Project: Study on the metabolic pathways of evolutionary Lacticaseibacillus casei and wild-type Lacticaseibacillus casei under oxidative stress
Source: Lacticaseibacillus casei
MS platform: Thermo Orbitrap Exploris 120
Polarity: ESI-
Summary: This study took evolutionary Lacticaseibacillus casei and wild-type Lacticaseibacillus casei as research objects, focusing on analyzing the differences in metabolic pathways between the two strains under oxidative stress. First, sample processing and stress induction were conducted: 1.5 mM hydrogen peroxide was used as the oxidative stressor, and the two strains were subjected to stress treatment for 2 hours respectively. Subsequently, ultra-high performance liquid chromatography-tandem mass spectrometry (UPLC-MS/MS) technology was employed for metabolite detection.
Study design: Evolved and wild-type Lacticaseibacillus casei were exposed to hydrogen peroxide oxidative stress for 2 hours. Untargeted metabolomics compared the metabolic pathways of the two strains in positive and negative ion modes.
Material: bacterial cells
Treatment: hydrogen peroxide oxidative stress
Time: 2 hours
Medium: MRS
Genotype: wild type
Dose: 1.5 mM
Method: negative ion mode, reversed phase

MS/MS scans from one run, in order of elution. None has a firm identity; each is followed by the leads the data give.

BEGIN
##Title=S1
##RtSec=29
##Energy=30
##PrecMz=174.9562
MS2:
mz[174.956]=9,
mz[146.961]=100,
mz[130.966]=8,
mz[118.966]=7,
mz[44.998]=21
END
Likely inorganic or metal-containing ion. Confidence 0.80.

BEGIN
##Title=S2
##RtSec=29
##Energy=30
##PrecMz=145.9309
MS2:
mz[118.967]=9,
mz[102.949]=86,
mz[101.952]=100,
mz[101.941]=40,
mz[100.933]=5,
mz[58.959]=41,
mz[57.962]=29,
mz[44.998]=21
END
Likely inorganic or metal-containing ion. Confidence 0.80.

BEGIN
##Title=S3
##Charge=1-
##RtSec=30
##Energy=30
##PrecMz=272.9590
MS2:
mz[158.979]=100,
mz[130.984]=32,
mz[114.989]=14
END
Likely inorganic or metal-containing ion. Confidence 0.80.

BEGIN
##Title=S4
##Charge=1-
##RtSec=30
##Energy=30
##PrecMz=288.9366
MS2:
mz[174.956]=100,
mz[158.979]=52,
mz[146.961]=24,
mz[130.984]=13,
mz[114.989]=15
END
Likely inorganic or metal-containing ion. Confidence 0.80.

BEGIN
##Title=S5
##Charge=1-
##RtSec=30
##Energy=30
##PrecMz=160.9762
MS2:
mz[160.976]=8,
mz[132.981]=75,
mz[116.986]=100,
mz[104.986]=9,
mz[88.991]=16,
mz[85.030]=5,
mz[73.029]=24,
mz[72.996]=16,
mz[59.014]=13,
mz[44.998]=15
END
Mass differences fit CO to 132.981, CO2 to 116.986. Formula candidates: C4H2ClN2O3- 0.15. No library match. The spectrum may be mixed.

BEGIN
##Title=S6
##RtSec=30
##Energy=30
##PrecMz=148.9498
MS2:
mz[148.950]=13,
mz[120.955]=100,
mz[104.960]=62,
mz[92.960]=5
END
Likely inorganic or metal-containing ion. Confidence 0.80.

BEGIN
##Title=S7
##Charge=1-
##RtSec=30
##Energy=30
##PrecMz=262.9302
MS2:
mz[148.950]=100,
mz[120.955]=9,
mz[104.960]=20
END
Likely inorganic or metal-containing ion. Confidence 0.80.

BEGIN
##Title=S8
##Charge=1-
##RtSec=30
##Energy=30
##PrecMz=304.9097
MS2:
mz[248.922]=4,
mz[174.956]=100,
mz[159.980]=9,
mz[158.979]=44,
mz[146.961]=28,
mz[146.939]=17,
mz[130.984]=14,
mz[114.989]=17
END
Likely inorganic or metal-containing ion. Confidence 0.80.

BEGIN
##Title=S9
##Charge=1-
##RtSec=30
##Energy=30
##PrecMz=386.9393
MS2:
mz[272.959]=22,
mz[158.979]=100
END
Likely inorganic or metal-containing ion. A better scan would help confirm this. Confidence 0.78.

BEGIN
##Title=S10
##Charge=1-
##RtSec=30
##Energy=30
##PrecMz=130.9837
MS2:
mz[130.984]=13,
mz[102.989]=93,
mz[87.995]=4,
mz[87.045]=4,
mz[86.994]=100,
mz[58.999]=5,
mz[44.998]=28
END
Probably not a sample metabolite as such: magnesium adduct ion, MgC2H3O5-. Confidence 0.80.

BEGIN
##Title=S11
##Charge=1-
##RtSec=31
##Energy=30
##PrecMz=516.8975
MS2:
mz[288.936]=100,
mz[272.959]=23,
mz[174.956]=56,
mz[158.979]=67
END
Likely inorganic or metal-containing ion. Confidence 0.80.

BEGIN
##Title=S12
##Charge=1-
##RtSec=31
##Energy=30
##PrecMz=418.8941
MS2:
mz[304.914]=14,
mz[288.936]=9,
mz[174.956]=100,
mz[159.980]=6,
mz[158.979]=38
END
Likely inorganic or metal-containing ion. Confidence 0.80.

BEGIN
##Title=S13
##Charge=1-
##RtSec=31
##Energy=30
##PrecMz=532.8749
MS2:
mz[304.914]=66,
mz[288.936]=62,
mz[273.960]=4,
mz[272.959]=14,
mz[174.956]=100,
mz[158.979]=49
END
Likely inorganic or metal-containing ion. Confidence 0.80.

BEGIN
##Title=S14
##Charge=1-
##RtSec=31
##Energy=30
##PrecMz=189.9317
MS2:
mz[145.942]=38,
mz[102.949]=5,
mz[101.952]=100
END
Likely inorganic or metal-containing ion. Confidence 0.80.

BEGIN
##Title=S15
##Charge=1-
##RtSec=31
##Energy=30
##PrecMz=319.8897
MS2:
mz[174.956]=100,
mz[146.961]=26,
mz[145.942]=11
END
Likely inorganic or metal-containing ion. Confidence 0.80.

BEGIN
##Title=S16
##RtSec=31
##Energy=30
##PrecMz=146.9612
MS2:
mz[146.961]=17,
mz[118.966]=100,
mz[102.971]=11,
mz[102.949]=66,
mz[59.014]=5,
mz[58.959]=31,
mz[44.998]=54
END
Likely inorganic or metal-containing ion. Confidence 0.80.

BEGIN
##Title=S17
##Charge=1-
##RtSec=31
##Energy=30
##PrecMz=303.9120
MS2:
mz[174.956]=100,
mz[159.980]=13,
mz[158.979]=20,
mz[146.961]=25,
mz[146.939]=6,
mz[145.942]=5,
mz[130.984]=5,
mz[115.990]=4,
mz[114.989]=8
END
Likely inorganic or metal-containing ion. Confidence 0.80.

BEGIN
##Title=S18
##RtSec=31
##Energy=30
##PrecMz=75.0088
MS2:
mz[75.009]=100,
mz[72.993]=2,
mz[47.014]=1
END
The ion is C2H3O3-. May be an in-source fragment.

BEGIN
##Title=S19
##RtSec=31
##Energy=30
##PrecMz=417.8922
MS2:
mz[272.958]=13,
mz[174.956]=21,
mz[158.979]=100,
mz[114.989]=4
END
Likely inorganic or metal-containing ion. Confidence 0.80.

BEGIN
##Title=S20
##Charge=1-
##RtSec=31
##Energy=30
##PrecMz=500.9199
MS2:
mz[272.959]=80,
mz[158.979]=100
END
Likely inorganic or metal-containing ion. Confidence 0.80.

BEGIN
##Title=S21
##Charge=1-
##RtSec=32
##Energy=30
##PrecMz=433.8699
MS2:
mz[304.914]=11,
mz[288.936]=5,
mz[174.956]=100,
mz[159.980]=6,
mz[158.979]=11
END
Likely inorganic or metal-containing ion. Confidence 0.80.

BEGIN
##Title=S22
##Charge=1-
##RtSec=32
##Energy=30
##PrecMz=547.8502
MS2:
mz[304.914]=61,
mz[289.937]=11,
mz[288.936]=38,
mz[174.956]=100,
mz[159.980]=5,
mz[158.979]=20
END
Likely inorganic or metal-containing ion. Confidence 0.80.

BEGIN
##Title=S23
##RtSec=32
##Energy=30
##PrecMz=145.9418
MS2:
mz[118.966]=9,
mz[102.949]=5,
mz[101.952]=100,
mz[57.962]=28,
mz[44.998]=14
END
Likely inorganic or metal-containing ion. Confidence 0.80.

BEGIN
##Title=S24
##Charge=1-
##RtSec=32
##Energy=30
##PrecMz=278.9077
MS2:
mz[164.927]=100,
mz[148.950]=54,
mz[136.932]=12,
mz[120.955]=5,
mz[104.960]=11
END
Likely inorganic or metal-containing ion. Confidence 0.80.

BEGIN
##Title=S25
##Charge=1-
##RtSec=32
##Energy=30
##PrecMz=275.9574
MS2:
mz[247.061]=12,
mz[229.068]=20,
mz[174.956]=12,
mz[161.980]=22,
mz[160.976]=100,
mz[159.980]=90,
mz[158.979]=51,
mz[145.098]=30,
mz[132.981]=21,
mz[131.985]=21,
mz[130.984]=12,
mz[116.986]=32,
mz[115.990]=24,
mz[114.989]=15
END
Likely inorganic or metal-containing ion. Confidence 0.80.

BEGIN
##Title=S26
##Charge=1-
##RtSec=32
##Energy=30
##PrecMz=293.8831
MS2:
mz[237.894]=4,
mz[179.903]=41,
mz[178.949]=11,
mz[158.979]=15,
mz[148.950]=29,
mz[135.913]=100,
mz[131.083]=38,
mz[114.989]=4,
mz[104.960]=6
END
Likely inorganic or metal-containing ion. Confidence 0.80.

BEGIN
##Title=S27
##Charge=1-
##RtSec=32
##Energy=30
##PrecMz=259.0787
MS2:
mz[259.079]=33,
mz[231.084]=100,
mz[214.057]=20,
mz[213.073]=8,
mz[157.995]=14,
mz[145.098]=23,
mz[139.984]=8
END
Mass differences fit CO to 231.084, CH3NO to 214.057. Formula: undetermined. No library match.

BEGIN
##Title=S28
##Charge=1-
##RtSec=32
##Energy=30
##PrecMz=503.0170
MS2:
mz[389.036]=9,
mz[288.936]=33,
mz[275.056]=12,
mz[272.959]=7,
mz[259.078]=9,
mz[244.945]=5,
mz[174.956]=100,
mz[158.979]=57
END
Likely inorganic or metal-containing ion. Confidence 0.80.

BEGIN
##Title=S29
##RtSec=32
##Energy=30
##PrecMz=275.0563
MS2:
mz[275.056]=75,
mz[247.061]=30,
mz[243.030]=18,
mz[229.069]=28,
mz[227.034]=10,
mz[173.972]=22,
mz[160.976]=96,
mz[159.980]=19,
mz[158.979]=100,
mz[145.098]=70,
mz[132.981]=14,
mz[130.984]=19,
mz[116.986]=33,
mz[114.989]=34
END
Formula: undetermined. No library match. The spectrum may be mixed.
